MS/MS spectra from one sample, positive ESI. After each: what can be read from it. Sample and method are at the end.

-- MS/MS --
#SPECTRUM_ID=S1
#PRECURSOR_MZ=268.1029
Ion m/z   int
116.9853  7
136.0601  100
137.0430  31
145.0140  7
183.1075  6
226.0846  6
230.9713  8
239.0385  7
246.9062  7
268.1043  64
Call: Likely formula C10H13N5O4 ([M+H]+, ion C10H14N5O4+). A better scan would help confirm this. Retention time: 62 s.
Peak assignments: 136.0601 C4H10NO4+ | 268.1043 C10H14N5O4+ precursor
Candidates for C10H13N5O4 [M+H]+, with the chance of each: Adenosine, Nc1ncnc2c1ncn2C1OC(CO)C(O)C1O: 0.23 | 2-(hydroxymethyl)-5-(2-imino-1H-purin-9-yl)oxolane-3,4-diol, N=c1nc2c(c[nH]1)ncn2C1OC(CO)C(O)C1O: 0.04 | other: 0.73

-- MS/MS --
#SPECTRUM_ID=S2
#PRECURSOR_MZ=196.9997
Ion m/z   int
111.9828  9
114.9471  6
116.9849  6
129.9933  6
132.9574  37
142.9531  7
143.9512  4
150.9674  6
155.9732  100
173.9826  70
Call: Likely inorganic or metal-containing ion. Retention time: 61 s.

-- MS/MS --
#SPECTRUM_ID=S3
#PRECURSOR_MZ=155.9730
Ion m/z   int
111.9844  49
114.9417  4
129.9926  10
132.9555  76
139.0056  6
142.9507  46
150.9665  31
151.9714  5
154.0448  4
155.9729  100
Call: Likely inorganic or metal-containing ion. Retention time: 52 s.

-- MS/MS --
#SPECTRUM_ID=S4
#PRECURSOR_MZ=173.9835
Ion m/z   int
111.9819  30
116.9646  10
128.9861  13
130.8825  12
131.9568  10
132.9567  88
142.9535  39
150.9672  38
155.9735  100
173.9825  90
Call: Likely inorganic or metal-containing ion. Retention time: 48 s.

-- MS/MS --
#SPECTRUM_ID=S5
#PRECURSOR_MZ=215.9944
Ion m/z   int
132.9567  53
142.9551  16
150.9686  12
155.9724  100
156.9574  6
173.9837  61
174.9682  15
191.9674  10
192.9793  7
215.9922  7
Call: Likely inorganic or metal-containing ion. Retention time: 56 s.

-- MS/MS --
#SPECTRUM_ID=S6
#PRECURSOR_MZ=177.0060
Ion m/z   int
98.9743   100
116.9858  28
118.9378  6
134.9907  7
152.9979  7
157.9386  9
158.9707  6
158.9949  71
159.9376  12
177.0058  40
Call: Likely inorganic or metal-containing ion. Retention time: 47 s.

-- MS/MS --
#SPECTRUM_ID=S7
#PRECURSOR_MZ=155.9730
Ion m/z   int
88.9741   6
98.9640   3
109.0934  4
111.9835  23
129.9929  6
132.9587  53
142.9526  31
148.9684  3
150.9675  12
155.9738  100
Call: Likely inorganic or metal-containing ion. Retention time: 55 s.

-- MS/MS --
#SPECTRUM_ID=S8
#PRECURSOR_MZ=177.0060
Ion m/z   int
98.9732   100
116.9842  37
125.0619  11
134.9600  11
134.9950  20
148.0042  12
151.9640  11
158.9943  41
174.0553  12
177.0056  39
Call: Likely inorganic or metal-containing ion. Retention time: 45 s.

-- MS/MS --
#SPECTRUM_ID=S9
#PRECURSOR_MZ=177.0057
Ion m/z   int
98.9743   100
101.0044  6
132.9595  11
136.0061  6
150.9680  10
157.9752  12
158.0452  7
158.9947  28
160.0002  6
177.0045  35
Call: Likely inorganic or metal-containing ion. Retention time: 33 s.

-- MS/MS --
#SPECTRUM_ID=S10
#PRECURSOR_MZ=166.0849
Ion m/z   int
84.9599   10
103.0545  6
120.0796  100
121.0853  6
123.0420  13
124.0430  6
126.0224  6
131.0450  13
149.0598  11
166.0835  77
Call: Mass differences fit CH2O2 to 120.0796. No confident formula. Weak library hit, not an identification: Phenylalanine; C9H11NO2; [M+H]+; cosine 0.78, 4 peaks. Retention time: 33 s.

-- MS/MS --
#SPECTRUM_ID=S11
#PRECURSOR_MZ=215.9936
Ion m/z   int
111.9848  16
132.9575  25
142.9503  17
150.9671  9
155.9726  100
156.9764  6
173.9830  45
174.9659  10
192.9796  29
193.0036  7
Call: Likely inorganic or metal-containing ion. Retention time: 58 s.

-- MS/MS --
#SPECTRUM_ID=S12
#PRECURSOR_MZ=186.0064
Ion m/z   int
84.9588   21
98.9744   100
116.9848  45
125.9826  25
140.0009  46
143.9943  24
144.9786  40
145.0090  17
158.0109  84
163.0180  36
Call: Probably not a sample metabolite as such: calcium adduct ion, CaC6H7N2ONa+. Retention time: 40 s.

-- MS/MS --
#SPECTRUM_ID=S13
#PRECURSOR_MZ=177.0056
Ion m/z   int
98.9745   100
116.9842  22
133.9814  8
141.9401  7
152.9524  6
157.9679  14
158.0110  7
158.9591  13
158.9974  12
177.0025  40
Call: Likely inorganic or metal-containing ion. Retention time: 39 s.

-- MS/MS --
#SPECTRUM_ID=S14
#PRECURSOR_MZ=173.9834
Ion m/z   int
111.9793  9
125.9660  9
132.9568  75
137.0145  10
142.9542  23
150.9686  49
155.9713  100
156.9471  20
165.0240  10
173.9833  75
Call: Likely inorganic or metal-containing ion. Retention time: 39 s.

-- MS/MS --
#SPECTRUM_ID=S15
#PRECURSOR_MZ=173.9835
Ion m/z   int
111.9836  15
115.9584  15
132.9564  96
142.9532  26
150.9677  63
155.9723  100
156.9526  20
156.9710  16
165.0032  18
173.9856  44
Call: Likely inorganic or metal-containing ion. Retention time: 56 s.

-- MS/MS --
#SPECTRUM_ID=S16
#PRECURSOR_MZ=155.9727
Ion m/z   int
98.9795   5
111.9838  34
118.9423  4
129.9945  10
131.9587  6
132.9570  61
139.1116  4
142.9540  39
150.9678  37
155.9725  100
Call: Likely inorganic or metal-containing ion. Retention time: 56 s.

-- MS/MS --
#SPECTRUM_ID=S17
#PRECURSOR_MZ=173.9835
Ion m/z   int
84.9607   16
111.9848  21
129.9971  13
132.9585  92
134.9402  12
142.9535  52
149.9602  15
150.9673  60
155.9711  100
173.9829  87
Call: Likely inorganic or metal-containing ion. Retention time: 59 s.

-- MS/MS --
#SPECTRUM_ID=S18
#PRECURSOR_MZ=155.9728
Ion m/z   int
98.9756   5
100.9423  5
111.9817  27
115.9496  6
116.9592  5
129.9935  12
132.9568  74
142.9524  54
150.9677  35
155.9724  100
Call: Likely inorganic or metal-containing ion. Retention time: 58 s.

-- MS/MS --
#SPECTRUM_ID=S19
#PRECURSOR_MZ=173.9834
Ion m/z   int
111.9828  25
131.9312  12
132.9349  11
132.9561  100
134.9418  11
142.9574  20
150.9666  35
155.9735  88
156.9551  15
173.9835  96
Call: Likely inorganic or metal-containing ion. Retention time: 57 s.

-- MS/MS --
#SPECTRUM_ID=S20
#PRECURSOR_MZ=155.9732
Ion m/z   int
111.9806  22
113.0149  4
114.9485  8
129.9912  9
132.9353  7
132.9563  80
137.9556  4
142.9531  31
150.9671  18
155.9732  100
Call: Likely inorganic or metal-containing ion. Retention time: 60 s.

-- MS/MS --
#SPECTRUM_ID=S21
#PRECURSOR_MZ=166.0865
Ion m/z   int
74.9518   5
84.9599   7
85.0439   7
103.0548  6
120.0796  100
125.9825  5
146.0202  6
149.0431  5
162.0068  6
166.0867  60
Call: Best ion formula, uncertain: C9H12NO2+. A better scan would help confirm this. Retention time: 32 s.
Peak assignments: 103.0548 C8H7+ (CH5NO2 lost) | 120.0796 C8H10N+ (CH2O2 lost) | 166.0867 C9H12NO2+ precursor
Candidates, with the chance of each: Cinnamic acid, O=C(O)C=Cc1ccccc1 as [M+NH4]+: 0.24 | Phenylalanine, NC(Cc1ccccc1)C(=O)O as [M+H]+: 0.06 | other: 0.70

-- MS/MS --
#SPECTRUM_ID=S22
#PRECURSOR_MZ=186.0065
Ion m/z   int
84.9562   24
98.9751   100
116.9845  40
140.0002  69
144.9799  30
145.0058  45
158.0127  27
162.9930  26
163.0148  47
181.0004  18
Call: Probably not a sample metabolite as such: calcium adduct ion, CaC6H7N2ONa+. A better scan would help confirm this. Retention time: 38 s.

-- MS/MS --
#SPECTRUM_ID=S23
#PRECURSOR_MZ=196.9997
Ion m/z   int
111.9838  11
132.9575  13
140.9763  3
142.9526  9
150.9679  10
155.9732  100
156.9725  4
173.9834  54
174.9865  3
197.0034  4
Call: Likely inorganic or metal-containing ion. Retention time: 60 s.

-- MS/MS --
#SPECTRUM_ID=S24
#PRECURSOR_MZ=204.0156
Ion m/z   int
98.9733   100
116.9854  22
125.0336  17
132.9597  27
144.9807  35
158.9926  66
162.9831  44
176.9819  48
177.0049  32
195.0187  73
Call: Mass differences fit HCN to 177.0049, CH3NO to 158.9926. No confident formula. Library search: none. Retention time: 45 s.

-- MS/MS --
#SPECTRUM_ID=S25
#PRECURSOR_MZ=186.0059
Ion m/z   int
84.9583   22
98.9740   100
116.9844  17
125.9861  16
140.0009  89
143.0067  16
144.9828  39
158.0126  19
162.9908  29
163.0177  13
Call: Probably not a sample metabolite as such: calcium adduct ion, CaC6H7N2ONa+. Retention time: 42 s.

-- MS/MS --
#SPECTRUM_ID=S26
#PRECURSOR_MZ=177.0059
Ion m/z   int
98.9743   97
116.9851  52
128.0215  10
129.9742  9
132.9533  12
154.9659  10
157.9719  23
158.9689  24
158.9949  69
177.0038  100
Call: Likely inorganic or metal-containing ion. Retention time: 46 s.

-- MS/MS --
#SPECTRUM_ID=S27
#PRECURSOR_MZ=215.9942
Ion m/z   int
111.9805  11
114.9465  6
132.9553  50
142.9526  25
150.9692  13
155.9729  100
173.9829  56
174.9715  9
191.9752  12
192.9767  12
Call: Likely inorganic or metal-containing ion. Retention time: 57 s.

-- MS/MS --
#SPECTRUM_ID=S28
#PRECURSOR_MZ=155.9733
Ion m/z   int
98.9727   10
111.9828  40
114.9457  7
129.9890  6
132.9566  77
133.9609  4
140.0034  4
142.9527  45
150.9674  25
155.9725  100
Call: Likely inorganic or metal-containing ion. Retention time: 55 s.

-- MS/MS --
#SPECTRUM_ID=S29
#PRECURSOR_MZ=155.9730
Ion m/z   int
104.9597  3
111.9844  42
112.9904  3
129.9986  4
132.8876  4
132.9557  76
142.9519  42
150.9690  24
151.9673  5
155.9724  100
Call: Likely inorganic or metal-containing ion. Retention time: 61 s.

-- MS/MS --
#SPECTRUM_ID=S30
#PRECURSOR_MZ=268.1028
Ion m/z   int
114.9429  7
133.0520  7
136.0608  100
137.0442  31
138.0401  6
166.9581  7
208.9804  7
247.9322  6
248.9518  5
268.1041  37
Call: Best ion formula, uncertain: C10H14N5O4+. Retention time: 62 s.
Peak assignments: 136.0608 C5H6N5+ | 137.0442 C5H5N4O+ | 268.1041 C10H14N5O4+ precursor
Candidates for C10H13N5O4 [M+H]+, with the chance of each: Adenosine, Nc1ncnc2c1ncn2C1OC(CO)C(O)C1O: 0.29 | 2-(6-aminopurin-9-yl)-5-methoxyoxolane-3,4-diol, COC1OC(n2cnc3c(N)ncnc32)C(O)C1O: 0.04 | other: 0.67

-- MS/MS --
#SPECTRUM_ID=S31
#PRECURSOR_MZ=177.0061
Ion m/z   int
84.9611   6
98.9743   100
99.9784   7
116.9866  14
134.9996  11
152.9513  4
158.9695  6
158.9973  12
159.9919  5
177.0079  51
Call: Likely inorganic or metal-containing ion. Retention time: 42 s.

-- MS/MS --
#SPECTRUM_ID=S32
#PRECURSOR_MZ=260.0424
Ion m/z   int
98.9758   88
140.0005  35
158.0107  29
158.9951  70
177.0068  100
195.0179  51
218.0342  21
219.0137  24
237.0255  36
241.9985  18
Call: Probably not a sample metabolite as such: calcium adduct ion, CaC8H14NO6+. Retention time: 35 s.

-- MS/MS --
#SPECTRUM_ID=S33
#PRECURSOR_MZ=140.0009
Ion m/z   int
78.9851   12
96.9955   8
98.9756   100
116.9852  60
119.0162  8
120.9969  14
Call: Probably not a sample metabolite as such: calcium adduct ion, CaC4H6NO2+. Retention time: 61 s.

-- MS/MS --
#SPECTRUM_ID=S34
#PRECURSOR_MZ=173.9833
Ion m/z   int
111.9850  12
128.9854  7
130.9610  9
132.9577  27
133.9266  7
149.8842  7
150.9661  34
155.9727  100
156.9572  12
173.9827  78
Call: Likely inorganic or metal-containing ion. A better scan would help confirm this. Retention time: 47 s.

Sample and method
Species: Mus musculus
Acquired on: Bruker impact HD (Q-TOF)
Study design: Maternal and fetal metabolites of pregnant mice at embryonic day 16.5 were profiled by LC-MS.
Sample: time: embryonic day 16.5
Dataset: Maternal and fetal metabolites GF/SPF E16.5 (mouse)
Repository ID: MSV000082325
